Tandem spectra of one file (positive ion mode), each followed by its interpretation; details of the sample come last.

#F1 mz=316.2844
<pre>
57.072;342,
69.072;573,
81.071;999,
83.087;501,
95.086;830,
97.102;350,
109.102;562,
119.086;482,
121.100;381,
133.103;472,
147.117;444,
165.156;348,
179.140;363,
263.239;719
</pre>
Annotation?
Likely formula C18H34O3 ([M+NH4]+, ion C18H38NO3+). Elutes at 382 s.
Ranked candidates for C18H34O3 [M+NH4]+: FA 18:1+1O, CCCCCCCCC1OC1CCCCCCCC(=O)O, p=0.30 | 10-Oxooctadecanoic acid, CCCCCCCCC(=O)CCCCCCCCC(=O)O, p=0.09 | other, p=0.61
Peaks: 81.071: C6H9+ | 95.086: C7H11+ | 97.102: C7H13+ | 109.102: C8H13+ | 119.086: C9H11+ loss of C9H27NO3 | 121.100: C9H13+ loss of C9H25NO3 | 147.117: C11H15+ loss of C7H23NO3

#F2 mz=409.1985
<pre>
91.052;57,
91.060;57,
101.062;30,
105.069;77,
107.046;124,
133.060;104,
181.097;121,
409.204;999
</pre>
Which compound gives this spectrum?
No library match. No formula scored well. Fragments with one fitting formula: 105.069 C8H9+. Elutes at 385 s.

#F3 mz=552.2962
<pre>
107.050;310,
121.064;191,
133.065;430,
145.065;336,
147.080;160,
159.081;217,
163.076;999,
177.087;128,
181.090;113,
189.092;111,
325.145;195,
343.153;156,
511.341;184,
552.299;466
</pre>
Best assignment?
Tentative composition C32H42NO7+. Elutes at 385 s.
Peaks: 107.050: C7H7O+ | 121.064: C8H9O+ | 133.065: C9H9O+ | 145.065: C10H9O+ | 147.080: C10H11O+ | 159.081: C11H11O+ | 163.076: C10H11O2+ | 189.092: C12H13O2+ | 325.145: C20H21O4+ | 343.153: C20H23O5+ | 552.299: C32H42NO7+ (precursor)

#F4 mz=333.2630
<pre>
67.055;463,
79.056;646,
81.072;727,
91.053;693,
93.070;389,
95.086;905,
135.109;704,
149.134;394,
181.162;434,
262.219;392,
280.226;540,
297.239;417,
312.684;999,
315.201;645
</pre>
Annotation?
Tentative composition C18H37O5+. This ion alone may not settle the call. Elutes at 386 s.

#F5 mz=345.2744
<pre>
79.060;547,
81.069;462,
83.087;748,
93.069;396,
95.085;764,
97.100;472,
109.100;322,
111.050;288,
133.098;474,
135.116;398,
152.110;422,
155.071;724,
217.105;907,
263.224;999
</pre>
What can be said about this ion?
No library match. No formula scored well. Fragments with one fitting formula: 95.085 C7H11+, 81.069 C6H9+. Elutes at 386 s.

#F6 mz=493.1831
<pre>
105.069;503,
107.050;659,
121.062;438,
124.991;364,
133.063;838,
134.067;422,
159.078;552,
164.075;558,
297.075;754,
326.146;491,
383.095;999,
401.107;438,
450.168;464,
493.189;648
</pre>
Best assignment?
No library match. No formula scored well. Fragments with one fitting formula: 107.050 C7H7O+. Elutes at 387 s.

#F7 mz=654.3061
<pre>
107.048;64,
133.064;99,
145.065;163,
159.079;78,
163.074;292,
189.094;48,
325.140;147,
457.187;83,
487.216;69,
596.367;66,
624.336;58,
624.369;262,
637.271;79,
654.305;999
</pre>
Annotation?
Tentative composition C39H44NO8+. Elutes at 388 s.
Peaks: 107.048: C7H7O+ | 133.064: C9H9O+ | 145.065: C10H9O+ | 159.079: C11H11O+ | 163.074: C10H11O2+ | 457.187: C25H29O8+ loss of C14H15N | 487.216: C33H29NO3+• | 654.305: C39H44NO8+ (precursor)

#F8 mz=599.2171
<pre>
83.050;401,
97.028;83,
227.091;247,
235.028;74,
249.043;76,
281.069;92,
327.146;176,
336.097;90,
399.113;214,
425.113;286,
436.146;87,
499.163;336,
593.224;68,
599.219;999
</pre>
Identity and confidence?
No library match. No formula scored well. Fragments with one fitting formula: 83.050 C5H7O+. Elutes at 389 s.

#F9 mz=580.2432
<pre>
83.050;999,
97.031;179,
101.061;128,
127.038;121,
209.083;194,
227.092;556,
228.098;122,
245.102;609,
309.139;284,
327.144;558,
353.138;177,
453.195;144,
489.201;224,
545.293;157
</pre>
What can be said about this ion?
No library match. No formula scored well. Fragments with one fitting formula: 101.061 C5H9O2+, 83.050 C5H7O+. Elutes at 390 s.

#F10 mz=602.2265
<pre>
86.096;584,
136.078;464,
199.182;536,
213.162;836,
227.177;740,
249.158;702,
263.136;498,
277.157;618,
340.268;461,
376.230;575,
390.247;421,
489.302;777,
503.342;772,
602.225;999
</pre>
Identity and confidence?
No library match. No formula scored well. Fragments with one fitting formula: 86.096 C5H12N+. Possible markers: 86.096 (leucine or isoleucine immonium). Elutes at 390 s.

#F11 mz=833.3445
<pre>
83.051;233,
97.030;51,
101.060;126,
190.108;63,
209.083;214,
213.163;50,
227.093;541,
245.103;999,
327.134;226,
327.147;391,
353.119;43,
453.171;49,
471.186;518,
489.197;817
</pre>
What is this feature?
Tentative composition C38H57O20+. Elutes at 390 s.
Peaks: 101.060: C5H9O2+ | 213.163: C16H21+ | 227.093: C11H15O5+ | 245.103: C11H17O6+ | 353.119: C24H17O3+ | 453.171: C29H25O5+ | 471.186: C22H31O11+ | 489.197: C22H33O12+

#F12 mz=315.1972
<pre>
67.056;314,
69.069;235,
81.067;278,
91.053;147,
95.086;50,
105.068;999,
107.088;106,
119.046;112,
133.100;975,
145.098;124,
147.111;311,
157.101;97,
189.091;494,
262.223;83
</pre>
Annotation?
Tentative composition C20H27O3+. This scan alone may not settle the call. Elutes at 391 s.

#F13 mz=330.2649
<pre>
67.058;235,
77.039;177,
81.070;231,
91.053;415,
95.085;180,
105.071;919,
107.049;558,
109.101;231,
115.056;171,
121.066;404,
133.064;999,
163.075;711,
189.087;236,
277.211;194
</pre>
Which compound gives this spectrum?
Tentative composition C18H36NO4+. Elutes at 392 s.
Peaks: 77.039: C6H5+ | 81.070: C6H9+ | 91.053: C7H7+ | 95.085: C7H11+ | 107.049: C7H7O+ | 109.101: C8H13+ | 121.066: C8H9O+ | 133.064: C9H9O+ loss of C9H27NO3 | 163.075: C10H11O2+ loss of C8H25NO2

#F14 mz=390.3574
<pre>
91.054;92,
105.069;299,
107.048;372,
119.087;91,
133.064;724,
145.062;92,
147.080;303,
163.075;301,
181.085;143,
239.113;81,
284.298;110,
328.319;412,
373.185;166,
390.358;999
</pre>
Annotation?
Tentative composition C22H48NO4+. Elutes at 392 s.

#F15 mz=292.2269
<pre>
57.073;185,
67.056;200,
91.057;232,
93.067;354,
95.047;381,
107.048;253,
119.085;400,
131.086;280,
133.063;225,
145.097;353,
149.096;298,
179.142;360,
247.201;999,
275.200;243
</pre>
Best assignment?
Composition C18H30NO2+; not identified further. Much of the strong signal is not assigned to this ion. Elutes at 392 s.

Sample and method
Source given for the study: unidentified soil organisms
MS platform: TripleTOF 5600
Sample: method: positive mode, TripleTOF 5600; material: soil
Study: Nitrogen deposition soil samples
MassIVE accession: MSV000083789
